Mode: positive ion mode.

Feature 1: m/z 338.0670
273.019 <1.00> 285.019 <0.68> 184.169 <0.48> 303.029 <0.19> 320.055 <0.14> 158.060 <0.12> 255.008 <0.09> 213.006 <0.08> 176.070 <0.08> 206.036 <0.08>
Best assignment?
Reads as metal adduct ion. Confidence 0.54. Retention 1.3 min.

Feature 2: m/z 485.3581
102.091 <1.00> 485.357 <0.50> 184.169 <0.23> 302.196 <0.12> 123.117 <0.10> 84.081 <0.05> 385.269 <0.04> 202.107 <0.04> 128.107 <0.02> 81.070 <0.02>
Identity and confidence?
Likely CC1(C)CC(OC(=O)CCC(=O)OC2CC(C)(C)N(CCO)C(C)(C)C2)CC(C)(C)N1CCO (C26H48N2O6, [M+H]+). Likely class: Piperidines. Confidence 0.72. Retention 1.3 min.
Fragment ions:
84.081 C5H10N+ tetrahydropyridinium (piperidine type)
102.091 C5H12NO+
123.117 C9H15+
184.169 C11H22NO+ from *C1CC(C)(C)N(CCO)C(C)(C)C1
302.196 C15H28NO5+ from *OC(=O)CCC(=O)OC1CC(C)(C)N(CCO)C(C)(C)C1
385.269 C20H37N2O5+
485.357 precursor
Ranked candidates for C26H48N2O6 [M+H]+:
CC1(C)CC(OC(=O)CCC(=O)OC2CC(C)(C)N(CCO)C(C)(C)C2)CC(C)(C)N1CCO, p=72%
CCON1C(C)(C)CC(OC(=O)CCC(=O)OC2CC(C)(C)N(OCC)C(C)(C)C2)CC1(C)C, p=4%
other, p=24%

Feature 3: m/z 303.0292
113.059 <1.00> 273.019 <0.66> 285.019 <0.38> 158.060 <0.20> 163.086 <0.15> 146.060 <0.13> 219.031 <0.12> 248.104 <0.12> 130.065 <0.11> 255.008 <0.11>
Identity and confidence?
Likely formula C12H12Cl2N2O3 ([M+H]+, ion C12H13Cl2N2O3+). Confidence 0.89. Retention 1.3 min.
Fragment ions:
113.059 C6H9O2+
130.065 C9H8N+
146.060 C9H8NO+
158.060 C10H8NO+
163.086 C9H11N2O+
219.031 C11H8ClN2O+ loss of CH5ClO2
255.008 C11H9Cl2N2O+ loss of CH4O2
273.019 C11H11Cl2N2O2+ loss of CH2O
285.019 C12H11Cl2N2O2+ loss of H2O

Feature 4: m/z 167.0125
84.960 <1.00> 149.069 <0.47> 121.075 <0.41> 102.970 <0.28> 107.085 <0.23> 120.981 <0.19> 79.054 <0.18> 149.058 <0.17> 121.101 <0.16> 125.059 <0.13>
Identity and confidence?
Reads as inorganic or metal-containing ion. This scan alone may not settle the call. Confidence 0.78. Retention 1.3 min.

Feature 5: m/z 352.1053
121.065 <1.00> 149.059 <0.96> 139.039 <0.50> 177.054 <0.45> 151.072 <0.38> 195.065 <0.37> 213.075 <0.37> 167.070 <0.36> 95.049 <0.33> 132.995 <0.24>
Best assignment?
Likely calcium adduct ion: CaC15H22NO6+. Confidence 0.52. Retention 1.3 min.

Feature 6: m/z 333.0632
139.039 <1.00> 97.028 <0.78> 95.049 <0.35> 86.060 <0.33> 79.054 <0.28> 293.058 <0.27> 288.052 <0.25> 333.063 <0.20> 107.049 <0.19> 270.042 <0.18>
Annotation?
Likely calcium adduct ion: CaC15H17O6+. Confidence 0.53. Retention 1.4 min.

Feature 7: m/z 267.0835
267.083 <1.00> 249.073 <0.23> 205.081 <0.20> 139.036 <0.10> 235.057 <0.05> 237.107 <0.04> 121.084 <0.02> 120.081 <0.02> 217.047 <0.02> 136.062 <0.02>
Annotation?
Precursor loses H2O to 249.073, CH4O to 235.057. Formula candidates: C9H11N6O4+ 0.74. Top candidate: [M+H]+ of C9H10N6O4. Assuming C9H11N6O4+: fragments: 249.073 C9H9N6O3+, 235.057 C8H7N6O3+, 217.047 C8H5N6O2+, 136.062 C5H6N5+. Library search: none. Retention 1.3 min.

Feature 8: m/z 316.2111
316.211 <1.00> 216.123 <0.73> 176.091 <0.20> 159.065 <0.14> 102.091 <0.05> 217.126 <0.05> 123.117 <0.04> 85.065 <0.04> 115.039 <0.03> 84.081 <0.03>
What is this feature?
Tentatively COC(=O)CCC(=O)OCCN1C(C)(C)CC(O)CC1(C)C (C16H29NO5, [M+H]+). Confidence 0.66. Retention 1.3 min.
Fragment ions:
85.065 C5H9O+
102.091 C5H12NO+
115.039 C5H7O3+
123.117 C9H15+
159.065 C7H11O4+
176.091 C7H14NO4+
216.123 C10H18NO4+
316.211 precursor
Ranked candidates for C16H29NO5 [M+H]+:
COC(=O)CCC(=O)OCCN1C(C)(C)CC(O)CC1(C)C, p=66%
C=C(CC(=O)OC)OOCCN1C(C)(C)CC(O)CC1(C)C, p=6%
COC(=O)CCC(=O)OCCN1C(C)(C)CCC(O)C1(C)C, p=3%
other, p=25%

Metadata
Species: Alternaria
Instrument: Q Exactive
Material: fungal culture extract
Method: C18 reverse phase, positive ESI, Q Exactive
Time: 3 weeks
Extract: ethyl acetate
Dataset: Chemical and Genetic Fungal Diversity
Repository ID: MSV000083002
